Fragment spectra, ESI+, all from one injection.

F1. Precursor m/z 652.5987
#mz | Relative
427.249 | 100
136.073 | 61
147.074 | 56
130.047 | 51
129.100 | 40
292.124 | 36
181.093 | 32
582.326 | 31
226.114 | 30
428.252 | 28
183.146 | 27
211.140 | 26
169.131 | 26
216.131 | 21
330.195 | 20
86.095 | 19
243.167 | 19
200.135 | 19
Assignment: No confident match or formula. Retention 199 s.

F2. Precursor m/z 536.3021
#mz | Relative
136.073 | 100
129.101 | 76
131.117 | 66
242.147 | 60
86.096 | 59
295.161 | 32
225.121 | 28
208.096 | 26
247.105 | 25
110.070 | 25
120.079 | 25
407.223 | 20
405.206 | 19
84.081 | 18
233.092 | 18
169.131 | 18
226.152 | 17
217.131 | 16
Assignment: Small ions: 86.096 C5H12N+, 84.081 C5H10N+. Retention 201 s.

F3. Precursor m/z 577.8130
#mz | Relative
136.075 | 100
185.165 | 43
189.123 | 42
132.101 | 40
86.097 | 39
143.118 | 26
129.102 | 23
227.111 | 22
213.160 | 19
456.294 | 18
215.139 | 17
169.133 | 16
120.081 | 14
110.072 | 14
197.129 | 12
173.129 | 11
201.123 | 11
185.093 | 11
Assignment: Small ions: 173.129 C8H17N2O2+, 143.118 C7H15N2O+, 136.075 C8H10NO+. Retention 202 s.

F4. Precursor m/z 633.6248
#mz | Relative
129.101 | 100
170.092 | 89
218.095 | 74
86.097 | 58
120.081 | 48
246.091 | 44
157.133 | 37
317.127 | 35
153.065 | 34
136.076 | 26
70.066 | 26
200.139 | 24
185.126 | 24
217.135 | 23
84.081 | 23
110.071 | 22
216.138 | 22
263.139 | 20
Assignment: Small ions: 170.092 C7H12N3O2+, 157.133 C8H17N2O+, 136.076 C8H10NO+, 110.071 C5H8N3+. Retention 202 s.

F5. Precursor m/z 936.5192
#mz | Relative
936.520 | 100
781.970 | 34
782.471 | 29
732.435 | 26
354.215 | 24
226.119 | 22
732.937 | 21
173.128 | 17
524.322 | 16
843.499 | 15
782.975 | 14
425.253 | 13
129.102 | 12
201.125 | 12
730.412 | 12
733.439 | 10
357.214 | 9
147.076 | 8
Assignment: Small ions: 173.128 C8H17N2O2+, 147.076 C5H11N2O3+. Retention 204 s.

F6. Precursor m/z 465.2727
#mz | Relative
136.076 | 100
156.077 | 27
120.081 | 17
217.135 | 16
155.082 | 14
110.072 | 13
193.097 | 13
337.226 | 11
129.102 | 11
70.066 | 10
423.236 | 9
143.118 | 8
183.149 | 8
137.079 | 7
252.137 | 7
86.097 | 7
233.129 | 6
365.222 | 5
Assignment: Small ions: 143.118 C7H15N2O+, 110.072 C5H8N3+. Retention 204 s.

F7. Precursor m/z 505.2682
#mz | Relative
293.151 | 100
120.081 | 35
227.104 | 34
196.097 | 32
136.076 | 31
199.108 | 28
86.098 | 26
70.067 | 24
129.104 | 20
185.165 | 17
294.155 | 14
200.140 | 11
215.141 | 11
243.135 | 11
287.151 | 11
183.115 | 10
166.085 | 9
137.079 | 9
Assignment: Unassigned. Retention 212 s.

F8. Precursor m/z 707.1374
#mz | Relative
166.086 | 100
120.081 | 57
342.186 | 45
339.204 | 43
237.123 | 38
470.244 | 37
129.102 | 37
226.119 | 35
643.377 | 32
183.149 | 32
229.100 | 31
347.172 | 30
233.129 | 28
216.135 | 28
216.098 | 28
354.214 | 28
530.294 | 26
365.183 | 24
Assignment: Small ions: 166.086 C9H12NO2+. Retention 216 s.

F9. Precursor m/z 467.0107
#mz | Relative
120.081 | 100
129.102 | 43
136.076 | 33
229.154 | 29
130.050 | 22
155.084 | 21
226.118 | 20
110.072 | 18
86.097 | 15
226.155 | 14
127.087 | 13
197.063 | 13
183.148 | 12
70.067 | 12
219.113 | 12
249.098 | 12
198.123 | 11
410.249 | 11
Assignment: Small ions: 136.076 C8H10NO+, 130.050 C5H8NO3+. Retention 216 s.

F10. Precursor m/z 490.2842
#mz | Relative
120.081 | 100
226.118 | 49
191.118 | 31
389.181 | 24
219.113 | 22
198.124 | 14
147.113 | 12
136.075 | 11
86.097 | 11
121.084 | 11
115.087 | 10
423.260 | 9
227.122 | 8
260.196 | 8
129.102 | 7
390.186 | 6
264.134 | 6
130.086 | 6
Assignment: Small ions: 147.113 C6H15N2O2+, 136.075 C8H10NO+, 130.086 C6H12NO2+, 115.087 C5H11N2O+. Retention 218 s.

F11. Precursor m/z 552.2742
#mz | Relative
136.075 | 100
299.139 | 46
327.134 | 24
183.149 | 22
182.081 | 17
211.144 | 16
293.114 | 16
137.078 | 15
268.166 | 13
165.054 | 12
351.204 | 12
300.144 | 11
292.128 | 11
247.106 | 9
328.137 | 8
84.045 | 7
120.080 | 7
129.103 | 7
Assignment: Small ions: 136.075 C8H10NO+. Retention 218 s.

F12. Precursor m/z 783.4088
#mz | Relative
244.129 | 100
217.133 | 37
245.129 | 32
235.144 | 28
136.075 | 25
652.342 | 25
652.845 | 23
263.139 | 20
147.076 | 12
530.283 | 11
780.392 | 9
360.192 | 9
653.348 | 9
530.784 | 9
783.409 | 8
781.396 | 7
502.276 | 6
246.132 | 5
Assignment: Small ions: 136.075 C8H10NO+. Retention 219 s.

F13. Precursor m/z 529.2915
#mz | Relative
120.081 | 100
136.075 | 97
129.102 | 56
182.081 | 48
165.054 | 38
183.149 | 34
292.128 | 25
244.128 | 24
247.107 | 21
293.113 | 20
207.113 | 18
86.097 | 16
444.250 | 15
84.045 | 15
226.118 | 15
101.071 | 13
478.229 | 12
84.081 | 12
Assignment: Small ions: 136.075 C8H10NO+, 101.071 C4H9N2O+. Retention 219 s.

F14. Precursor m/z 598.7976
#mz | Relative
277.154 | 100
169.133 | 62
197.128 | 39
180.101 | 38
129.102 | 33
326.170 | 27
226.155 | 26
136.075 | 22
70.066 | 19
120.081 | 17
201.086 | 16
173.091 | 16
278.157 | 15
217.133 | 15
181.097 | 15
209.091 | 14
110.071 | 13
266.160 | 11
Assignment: Small ions: 173.091 C7H13N2O3+, 169.133 C9H17N2O+, 110.071 C5H8N3+. Retention 220 s.

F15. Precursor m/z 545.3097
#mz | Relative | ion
217.134 | 100 | C13H17N2O+
227.103 | 80 | 
326.172 | 50 | C17H26O6+•
351.204 | 47 | C19H29NO5+•
245.129 | 40 | C14H17N2O2+
143.118 | 36 | C7H15N2O+
204.134 | 32 | C8H18N3O3+
120.081 | 31 | 
460.749 | 26 | 
159.092 | 24 | C10H11N2+
199.108 | 23 | C9H15N2O3+
450.273 | 19 | 
338.688 | 18 | 
171.113 | 15 | C8H15N2O2+
473.242 | 15 | C27H31N5O3+•
218.137 | 15 | 
374.172 | 13 | C21H26O6+•
461.251 | 13 | C22H33N6O5+ loss of C5H8O
Assignment: Best ion formula, uncertain: C27H41N6O6+. A better scan would help confirm this. Retention 222 s.
Chance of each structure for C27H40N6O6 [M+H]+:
- 6% CC(C)CC(NC(=O)C(NC(=O)C(CCC(N)=O)NC(=O)C(N)Cc1c[nH]c2ccccc12)C(C)C)C(=O)O (in silico)
- 4% CCC(C)C(NC(=O)C(NC(=O)C(CCC(N)=O)NC(=O)C(N)Cc1c[nH]c2ccccc12)C(C)C)C(=O)O (in silico)
- 90% not listed

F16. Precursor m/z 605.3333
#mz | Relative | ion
136.076 | 100 | C8H10NO+
155.081 | 28 | C7H11N2O2+
159.092 | 27 | C10H11N2+
181.098 | 25 | 
129.103 | 23 | 
183.151 | 20 | 
120.081 | 19 | 
217.133 | 19 | C13H17N2O+
86.097 | 17 | C5H12N+
268.166 | 17 | C13H22N3O3+
229.155 | 17 | C11H21N2O3+
211.144 | 17 | C11H19N2O2+
279.134 | 14 | C14H19N2O4+
292.131 | 13 | C17H16N4O+•
227.103 | 13 | 
70.067 | 13 | 
169.133 | 12 | C9H17N2O+
351.205 | 12 | C22H27N2O2+
Assignment: Best ion formula, uncertain: C34H45N4O6+. The call may need more than this one scan. Retention 222 s.

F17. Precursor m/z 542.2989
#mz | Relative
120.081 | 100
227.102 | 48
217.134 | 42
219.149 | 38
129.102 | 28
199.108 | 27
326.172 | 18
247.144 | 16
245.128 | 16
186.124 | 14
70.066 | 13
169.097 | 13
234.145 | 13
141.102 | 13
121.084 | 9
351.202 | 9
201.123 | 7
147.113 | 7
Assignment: Small ions: 169.097 C8H13N2O2+, 147.113 C6H15N2O2+, 141.102 C7H13N2O+. Retention 224 s.

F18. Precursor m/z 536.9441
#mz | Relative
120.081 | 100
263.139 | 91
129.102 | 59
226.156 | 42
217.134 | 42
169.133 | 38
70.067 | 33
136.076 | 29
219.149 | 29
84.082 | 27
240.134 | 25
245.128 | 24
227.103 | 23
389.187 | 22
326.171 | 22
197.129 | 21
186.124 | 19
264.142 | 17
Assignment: Small ions: 169.133 C9H17N2O+, 136.076 C8H10NO+. Retention 224 s.

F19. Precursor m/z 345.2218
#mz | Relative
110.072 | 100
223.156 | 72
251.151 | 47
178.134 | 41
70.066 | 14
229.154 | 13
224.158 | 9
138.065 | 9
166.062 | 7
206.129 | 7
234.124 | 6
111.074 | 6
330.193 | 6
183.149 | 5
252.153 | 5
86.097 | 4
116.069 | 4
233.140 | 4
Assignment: Probably not a sample metabolite as such: magnesium adduct ion, MgC13H34N2O5Na+. Retention 225 s.

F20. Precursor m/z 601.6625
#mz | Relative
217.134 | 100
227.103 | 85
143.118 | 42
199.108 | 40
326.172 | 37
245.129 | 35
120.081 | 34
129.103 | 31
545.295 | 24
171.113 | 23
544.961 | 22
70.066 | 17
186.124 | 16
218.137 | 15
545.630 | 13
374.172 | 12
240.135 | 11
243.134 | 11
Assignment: Small ions: 171.113 C8H15N2O2+, 143.118 C7H15N2O+. Retention 225 s.

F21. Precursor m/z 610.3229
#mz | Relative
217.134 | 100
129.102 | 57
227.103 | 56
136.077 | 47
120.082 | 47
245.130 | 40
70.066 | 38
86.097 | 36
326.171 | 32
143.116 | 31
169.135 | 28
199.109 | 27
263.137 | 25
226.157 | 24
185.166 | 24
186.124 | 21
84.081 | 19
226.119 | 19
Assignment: Small ions: 84.081 C5H10N+. Retention 225 s.

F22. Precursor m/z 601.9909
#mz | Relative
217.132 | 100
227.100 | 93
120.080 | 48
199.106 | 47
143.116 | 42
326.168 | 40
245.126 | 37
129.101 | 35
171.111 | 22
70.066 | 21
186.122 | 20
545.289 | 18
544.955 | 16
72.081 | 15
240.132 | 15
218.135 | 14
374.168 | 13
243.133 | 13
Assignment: Small ions: 72.081 C4H10N+. Retention 226 s.

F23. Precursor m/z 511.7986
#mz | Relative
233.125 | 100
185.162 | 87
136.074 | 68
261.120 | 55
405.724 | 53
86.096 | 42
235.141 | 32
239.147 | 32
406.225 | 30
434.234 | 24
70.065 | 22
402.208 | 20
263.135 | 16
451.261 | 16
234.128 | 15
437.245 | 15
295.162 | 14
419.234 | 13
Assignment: Small ions: 86.096 C5H12N+, 70.065 C4H8N+. Retention 227 s.

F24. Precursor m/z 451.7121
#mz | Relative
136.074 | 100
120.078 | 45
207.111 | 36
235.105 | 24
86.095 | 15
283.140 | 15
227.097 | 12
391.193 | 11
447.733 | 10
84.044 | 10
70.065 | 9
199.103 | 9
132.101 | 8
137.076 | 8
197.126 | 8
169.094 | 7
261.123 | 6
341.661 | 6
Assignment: Small ions: 132.101 C6H14NO2+, 84.044 C4H6NO+, 70.065 C4H8N+. Retention 238 s.

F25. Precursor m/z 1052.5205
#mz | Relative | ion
491.238 | 100 | C29H40KO2S+
735.353 | 86 | C37H60KO10S+
1052.521 | 58 | C52H87KNO14S2+ precursor
736.356 | 38 | 
326.163 | 33 | C13H28NO6S+
492.241 | 26 | 
227.097 | 26 | C11H17NO2S+•
806.389 | 24 | C40H65KNO11S+
570.279 | 19 | 
471.212 | 17 | 
562.289 | 16 | 
887.445 | 15 | 
245.121 | 13 | 
217.128 | 12 | 
807.392 | 12 | 
318.173 | 10 | C15H28NO4S+
316.157 | 10 | C15H26NO4S+
737.359 | 9 | 
Assignment: Best ion formula, uncertain: C52H87KNO14S2+. Another ion of the same compound would help confirm this. Retention 268 s.

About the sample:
Species: Mus musculus
Mass spectrometer: impact
Sample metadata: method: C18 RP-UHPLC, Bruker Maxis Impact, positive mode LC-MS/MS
Keywords: GNPS, Metabolomics, mus musculus
